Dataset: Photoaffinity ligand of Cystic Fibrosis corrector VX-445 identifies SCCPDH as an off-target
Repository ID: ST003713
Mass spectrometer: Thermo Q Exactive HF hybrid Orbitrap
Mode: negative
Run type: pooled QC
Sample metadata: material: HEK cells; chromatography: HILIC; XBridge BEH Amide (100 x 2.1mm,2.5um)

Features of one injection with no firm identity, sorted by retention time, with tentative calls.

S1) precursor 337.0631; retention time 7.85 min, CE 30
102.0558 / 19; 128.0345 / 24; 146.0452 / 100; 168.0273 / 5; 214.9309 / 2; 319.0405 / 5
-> Tentative formulas, best first: C9H13N4O10- (82% of fragment height). If right, neutral C9H14N4O10, [M-H]-.

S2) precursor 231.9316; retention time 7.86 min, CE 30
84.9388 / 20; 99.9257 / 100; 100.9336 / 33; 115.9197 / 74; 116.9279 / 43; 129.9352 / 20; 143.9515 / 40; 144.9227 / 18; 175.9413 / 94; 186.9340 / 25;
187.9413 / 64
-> Reads as inorganic or metal-containing ion. Estimated probability 0.80.

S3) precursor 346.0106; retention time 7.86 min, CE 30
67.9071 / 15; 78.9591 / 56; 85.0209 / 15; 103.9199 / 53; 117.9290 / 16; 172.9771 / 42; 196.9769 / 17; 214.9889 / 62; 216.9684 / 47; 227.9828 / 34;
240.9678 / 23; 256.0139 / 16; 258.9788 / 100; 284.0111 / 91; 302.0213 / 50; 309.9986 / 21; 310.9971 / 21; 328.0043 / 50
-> Probably not a sample metabolite as such: iron adduct ion, FeC10H14N2O8-. Estimated probability 0.52.

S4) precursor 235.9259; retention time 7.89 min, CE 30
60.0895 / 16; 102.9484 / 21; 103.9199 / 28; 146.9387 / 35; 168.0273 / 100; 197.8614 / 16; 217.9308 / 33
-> Reads as inorganic or metal-containing ion. Estimated probability 0.80.

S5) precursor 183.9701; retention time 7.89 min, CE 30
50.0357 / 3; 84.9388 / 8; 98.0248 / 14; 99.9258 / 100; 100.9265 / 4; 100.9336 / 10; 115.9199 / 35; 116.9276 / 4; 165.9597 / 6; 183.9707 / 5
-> Reads as inorganic or metal-containing ion. Estimated probability 0.80.

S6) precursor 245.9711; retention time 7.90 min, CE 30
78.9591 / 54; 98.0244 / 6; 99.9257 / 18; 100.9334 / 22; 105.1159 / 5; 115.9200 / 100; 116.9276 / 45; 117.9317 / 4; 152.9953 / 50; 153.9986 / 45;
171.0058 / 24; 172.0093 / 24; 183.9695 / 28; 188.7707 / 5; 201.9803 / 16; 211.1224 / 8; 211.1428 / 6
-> Reads as inorganic or metal-containing ion. Estimated probability 0.80.

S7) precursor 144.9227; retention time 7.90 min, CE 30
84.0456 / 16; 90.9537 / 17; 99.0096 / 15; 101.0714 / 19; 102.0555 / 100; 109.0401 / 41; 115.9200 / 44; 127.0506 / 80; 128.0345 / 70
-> Unassigned. The spectrum may be mixed.

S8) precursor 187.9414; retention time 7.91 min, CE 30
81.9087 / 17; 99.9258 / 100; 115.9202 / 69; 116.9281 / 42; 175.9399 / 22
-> Reads as inorganic or metal-containing ion. Estimated probability 0.80.

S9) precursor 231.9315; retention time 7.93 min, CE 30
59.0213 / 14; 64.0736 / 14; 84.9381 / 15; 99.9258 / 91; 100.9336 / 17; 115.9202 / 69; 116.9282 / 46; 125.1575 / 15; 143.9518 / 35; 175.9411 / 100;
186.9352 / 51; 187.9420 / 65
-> Reads as inorganic or metal-containing ion. Estimated probability 0.80.

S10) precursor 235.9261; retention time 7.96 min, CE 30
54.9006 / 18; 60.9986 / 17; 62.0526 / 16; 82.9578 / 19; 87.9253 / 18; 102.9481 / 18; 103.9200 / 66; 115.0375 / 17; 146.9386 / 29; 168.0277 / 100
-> Reads as inorganic or metal-containing ion. Estimated probability 0.80.

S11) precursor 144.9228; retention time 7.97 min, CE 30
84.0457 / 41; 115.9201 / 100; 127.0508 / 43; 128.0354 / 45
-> Reads as metal adduct ion. This scan alone may not settle the call. Estimated probability 0.73.

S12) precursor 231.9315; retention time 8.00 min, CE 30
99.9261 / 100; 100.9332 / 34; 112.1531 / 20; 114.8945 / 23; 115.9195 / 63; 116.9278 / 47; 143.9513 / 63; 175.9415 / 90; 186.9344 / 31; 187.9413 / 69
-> Reads as inorganic or metal-containing ion. Estimated probability 0.80.

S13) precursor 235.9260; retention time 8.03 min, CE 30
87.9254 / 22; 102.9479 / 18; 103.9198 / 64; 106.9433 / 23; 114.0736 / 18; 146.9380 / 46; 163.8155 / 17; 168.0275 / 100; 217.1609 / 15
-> Reads as inorganic or metal-containing ion. Estimated probability 0.80.

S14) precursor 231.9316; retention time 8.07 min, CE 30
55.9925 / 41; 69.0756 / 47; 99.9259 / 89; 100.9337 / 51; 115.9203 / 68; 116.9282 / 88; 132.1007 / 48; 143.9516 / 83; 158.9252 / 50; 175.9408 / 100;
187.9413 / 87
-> Reads as inorganic or metal-containing ion. Estimated probability 0.65.

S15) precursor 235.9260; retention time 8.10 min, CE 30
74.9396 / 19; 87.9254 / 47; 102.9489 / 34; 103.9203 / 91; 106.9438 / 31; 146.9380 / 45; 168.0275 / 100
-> Reads as inorganic or metal-containing ion. Estimated probability 0.80.

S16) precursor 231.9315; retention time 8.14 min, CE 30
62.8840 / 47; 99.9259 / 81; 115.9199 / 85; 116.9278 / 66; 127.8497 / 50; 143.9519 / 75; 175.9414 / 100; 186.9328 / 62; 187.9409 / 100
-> Reads as inorganic or metal-containing ion. Estimated probability 0.80.
